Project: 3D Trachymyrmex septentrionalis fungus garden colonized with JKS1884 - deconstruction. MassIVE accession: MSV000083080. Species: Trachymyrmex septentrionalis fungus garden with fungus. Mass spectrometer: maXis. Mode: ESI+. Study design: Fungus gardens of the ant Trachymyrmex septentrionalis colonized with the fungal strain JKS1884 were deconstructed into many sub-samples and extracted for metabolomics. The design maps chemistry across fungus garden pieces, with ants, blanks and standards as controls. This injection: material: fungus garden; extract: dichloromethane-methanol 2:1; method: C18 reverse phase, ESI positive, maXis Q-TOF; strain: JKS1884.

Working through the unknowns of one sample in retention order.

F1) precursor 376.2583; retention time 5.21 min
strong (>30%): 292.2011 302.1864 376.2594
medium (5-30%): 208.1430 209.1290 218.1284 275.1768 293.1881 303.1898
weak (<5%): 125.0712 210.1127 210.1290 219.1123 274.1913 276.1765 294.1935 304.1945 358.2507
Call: [M+H]+ of C21H33N3O3, probably CC(C)(C)C(=O)Nc1cc(NC(=O)C(C)(C)C)cc(NC(=O)C(C)(C)C)c1. Class: Benzene and substituted derivatives. Estimated probability 0.71.
Assigned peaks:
- m/z 376.2594 C21H34N3O3+ (precursor)
- m/z 358.2507 C21H32N3O2+ (loss of H2O)
- m/z 302.1864 C17H24N3O2+ (loss of C4H10O)
- m/z 293.1881 C16H25N2O3+ (loss of C5H9N)
- m/z 276.1765 C20H22N+ (loss of CH12N2O3)
- m/z 275.1768 C16H23N2O2+ from *c1cc(NC(=O)C(C)(C)C)cc(NC(=O)C(C)(C)C)c1
- m/z 274.1913 C16H24N3O+ (loss of C5H10O2)
- m/z 219.1123 C12H15N2O2+ (loss of C9H19NO)
- m/z 218.1284 C12H16N3O+ (loss of C9H18O2)
- m/z 210.1127 C11H16NO3+ (loss of C10H18N2)
- m/z 209.1290 C11H17N2O2+ (loss of C10H17NO)
- m/z 125.0712 C6H9N2O+
Possible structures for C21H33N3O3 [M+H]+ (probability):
- CC(C)(C)C(=O)Nc1cc(NC(=O)C(C)(C)C)cc(NC(=O)C(C)(C)C)c1: 0.71
- other: 0.29

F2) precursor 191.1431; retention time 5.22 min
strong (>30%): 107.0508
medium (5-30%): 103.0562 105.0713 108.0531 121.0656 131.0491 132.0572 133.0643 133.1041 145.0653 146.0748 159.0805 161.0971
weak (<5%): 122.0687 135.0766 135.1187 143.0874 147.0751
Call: Composition C13H19O+; not identified further. This scan alone may not settle the call. Some main peaks are unassigned, so the spectrum may be mixed.

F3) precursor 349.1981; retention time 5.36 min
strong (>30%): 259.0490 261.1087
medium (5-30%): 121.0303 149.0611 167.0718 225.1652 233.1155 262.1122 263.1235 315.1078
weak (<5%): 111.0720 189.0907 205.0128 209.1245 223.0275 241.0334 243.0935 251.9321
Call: Tentative composition C18H30NaO5+. This ion alone may not settle the call.

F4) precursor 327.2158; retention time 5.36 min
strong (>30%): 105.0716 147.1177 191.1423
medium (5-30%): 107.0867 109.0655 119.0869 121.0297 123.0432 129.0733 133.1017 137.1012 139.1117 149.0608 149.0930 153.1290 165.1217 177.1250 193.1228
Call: Likely formula C18H30O5 ([M+H]+, ion C18H31O5+). Estimated probability 0.71.
Assigned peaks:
- m/z 193.1228 C12H17O2+ (loss of C6H14O3)
- m/z 149.0608 C9H9O2+ (loss of C9H22O3)
- m/z 147.1177 C11H15+ (loss of C7H16O5)
- m/z 139.1117 C9H15O+ (loss of C9H16O4)
- m/z 133.1017 C10H13+ (loss of C8H18O5)
- m/z 121.0297 C7H5O2+
- m/z 109.0655 C7H9O+
- m/z 107.0867 C8H11+

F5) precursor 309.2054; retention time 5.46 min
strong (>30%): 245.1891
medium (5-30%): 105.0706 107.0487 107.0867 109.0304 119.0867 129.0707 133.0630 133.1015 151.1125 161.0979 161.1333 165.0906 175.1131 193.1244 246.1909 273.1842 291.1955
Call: Composition C18H29O4+; not identified further.

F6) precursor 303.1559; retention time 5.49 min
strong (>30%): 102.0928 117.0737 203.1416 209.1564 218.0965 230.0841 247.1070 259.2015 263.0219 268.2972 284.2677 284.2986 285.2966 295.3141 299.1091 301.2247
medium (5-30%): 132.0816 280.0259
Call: Tentative composition C16H24NaO4+. This scan alone may not settle the call.

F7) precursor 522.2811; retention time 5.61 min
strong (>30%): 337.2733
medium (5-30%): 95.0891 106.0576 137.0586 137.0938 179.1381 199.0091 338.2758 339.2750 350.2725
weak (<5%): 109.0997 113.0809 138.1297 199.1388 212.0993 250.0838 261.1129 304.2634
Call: Tentative composition C24H45NO9P+. Class: Glycerophospholipids. Estimated probability 0.83.
Assigned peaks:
- m/z 337.2733 C21H37O3+ (loss of C3H8NO6P)
- m/z 304.2634 C20H34NO+
- m/z 261.1129 C15H17O4+
- m/z 250.0838 C9H17NO5P+

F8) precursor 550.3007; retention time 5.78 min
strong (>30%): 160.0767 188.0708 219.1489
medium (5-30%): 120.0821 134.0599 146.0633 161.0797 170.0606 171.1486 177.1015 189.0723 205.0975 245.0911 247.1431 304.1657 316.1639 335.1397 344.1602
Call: Likely formula C30H39N5O5 ([M+H]+, ion C30H40N5O5+). Estimated probability 0.81.
Assigned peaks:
- m/z 344.1602 C18H22N3O4+
- m/z 335.1397 C20H19N2O3+
- m/z 316.1639 C12H22N5O5+
- m/z 304.1657 C16H22N3O3+
- m/z 245.0911 C11H11N5O2+•
- m/z 219.1489 C13H19N2O+
- m/z 205.0975 C11H13N2O2+
- m/z 188.0708 C11H10NO2+
- m/z 170.0606 C11H8NO+
- m/z 160.0767 C10H10NO+
- m/z 134.0599 C8H8NO+
- m/z 120.0821 C8H10N+

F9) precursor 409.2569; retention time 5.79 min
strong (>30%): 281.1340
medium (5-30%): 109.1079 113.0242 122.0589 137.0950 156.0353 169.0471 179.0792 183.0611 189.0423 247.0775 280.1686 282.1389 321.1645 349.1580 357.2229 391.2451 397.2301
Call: Low-mass fragments fit 113.0242 C5H5O3+.

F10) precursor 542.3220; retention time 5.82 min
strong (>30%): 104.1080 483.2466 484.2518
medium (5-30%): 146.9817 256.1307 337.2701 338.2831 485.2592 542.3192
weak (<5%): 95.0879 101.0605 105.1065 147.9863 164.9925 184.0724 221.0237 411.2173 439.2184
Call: Tentative composition C26H50NNaO7P+. This scan alone may not settle the call.

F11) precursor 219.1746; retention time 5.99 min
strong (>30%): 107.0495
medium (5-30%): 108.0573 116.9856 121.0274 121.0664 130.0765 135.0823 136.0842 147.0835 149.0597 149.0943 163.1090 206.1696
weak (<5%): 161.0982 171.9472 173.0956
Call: Tentative composition C15H23O+. Possibly formed in the source. Estimated probability 0.67.
Assigned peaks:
- m/z 107.0495 C7H7O+ (loss of C8H16)

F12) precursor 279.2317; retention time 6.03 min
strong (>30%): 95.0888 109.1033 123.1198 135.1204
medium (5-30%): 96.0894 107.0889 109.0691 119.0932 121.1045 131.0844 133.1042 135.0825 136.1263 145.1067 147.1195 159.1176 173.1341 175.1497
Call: Composition C18H31O2+; not identified further. Some main peaks are unassigned, so the spectrum may be mixed.

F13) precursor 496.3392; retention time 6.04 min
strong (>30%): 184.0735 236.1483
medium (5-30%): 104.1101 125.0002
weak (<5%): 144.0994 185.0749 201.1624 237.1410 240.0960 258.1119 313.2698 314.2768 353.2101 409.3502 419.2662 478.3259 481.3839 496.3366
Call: Composition C24H51NO7P+; not identified further. Class: Glycerophospholipids. This scan alone may not settle the call. Estimated probability 0.97.
Assigned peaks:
- m/z 496.3366 C24H51NO7P+ (precursor)
- m/z 184.0735 C5H15NO4P+
- m/z 125.0002 C2H6O4P+

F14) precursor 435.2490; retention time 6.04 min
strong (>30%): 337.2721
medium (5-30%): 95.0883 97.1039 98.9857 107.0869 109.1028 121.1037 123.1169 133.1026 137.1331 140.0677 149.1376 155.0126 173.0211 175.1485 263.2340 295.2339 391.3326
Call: Tentative composition C21H40O7P+.

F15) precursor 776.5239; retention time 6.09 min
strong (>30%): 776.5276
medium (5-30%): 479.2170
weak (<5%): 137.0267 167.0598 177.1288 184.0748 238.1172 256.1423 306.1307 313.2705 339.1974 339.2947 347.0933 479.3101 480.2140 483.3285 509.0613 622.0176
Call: Tentative composition C38H71N7NaO8+. This ion alone may not settle the call. Estimated probability 0.85.
Assigned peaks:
- m/z 776.5276 C38H71N7NaO8+ (precursor)
- m/z 339.2947 C24H37N+•
- m/z 339.1974 C22H27O3+
- m/z 238.1172 C9H17N3NaO3+
- m/z 177.1288 C12H17O+

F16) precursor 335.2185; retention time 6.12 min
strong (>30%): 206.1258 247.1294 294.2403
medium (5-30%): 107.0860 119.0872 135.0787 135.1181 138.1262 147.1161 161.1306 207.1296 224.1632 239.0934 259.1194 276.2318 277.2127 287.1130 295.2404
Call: Tentative composition C18H32NaO4+. This scan alone may not settle the call.

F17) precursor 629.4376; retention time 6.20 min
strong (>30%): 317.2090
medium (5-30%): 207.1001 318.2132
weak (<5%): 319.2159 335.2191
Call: Tentative composition C36H62NaO7+. This ion alone may not settle the call. Estimated probability 0.89.
Assigned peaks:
- m/z 317.2090 C18H30NaO3+
- m/z 207.1001 C10H16NaO3+

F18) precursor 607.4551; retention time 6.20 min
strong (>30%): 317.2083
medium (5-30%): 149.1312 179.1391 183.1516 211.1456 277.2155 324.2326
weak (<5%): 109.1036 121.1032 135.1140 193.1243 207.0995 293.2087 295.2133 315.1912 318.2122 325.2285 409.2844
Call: Tentative composition C36H63O7+. This ion alone may not settle the call.

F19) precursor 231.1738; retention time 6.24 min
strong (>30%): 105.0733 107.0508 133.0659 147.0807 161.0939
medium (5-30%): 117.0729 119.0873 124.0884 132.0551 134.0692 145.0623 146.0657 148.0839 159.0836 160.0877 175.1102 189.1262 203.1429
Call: Tentative composition C16H23O+.

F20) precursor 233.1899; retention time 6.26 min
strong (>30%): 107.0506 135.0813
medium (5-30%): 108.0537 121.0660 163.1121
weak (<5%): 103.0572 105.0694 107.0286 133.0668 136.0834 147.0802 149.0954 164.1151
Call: Tentative composition C16H25O+. This scan alone may not settle the call.

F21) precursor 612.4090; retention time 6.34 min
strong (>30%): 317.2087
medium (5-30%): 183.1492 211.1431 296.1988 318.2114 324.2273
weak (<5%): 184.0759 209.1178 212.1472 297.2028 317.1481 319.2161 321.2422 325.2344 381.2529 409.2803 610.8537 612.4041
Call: Tentative composition C29H54N7O7+. This scan alone may not settle the call. Estimated probability 0.87.
Assigned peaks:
- m/z 612.4041 C29H54N7O7+ (precursor)
- m/z 296.1988 C15H26N3O3+
- m/z 211.1431 C9H17N5O+•
- m/z 183.1492 C10H19N2O+

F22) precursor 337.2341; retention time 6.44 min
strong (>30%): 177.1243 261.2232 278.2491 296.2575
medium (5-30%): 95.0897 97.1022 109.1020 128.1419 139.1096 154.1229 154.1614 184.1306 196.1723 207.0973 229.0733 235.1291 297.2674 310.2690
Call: Tentative composition C18H34NaO4+. This scan alone may not settle the call. Some main peaks are unassigned, so the spectrum may be mixed.

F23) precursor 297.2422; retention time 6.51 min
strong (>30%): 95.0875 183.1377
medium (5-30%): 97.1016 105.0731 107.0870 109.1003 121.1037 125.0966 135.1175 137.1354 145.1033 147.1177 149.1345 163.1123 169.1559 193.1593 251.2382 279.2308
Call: Likely formula C18H32O3 ([M+H]+, ion C18H33O3+).

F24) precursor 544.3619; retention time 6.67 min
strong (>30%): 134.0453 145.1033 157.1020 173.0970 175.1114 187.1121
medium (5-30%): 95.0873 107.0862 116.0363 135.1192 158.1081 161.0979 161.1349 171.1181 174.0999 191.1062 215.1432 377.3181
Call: Tentative composition C32H50NO6+. Estimated probability 0.59.
Assigned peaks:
- m/z 215.1432 C15H19O+
- m/z 191.1062 C12H15O2+
- m/z 187.1121 C13H15O+
- m/z 175.1114 C12H15O+
- m/z 173.0970 C12H13O+
- m/z 171.1181 C13H15+
- m/z 157.1020 C12H13+
- m/z 134.0453 C4H8NO4+
- m/z 107.0862 C8H11+

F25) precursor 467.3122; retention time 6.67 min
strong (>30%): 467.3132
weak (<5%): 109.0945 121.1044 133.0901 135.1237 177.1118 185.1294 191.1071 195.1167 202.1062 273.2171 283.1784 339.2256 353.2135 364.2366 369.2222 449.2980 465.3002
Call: Tentative composition C28H44NaO4+. This scan alone may not settle the call.
